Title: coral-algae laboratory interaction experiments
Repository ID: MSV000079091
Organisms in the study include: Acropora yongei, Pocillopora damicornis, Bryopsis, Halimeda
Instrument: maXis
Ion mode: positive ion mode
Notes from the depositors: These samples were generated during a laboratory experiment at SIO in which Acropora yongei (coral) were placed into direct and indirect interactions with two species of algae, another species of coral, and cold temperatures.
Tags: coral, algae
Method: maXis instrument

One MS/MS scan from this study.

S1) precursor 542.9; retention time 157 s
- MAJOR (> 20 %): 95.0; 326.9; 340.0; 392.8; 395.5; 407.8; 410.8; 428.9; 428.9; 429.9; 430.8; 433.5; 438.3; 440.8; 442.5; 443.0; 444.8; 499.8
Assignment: Likely inorganic or metal-containing ion. (p = 0.65)
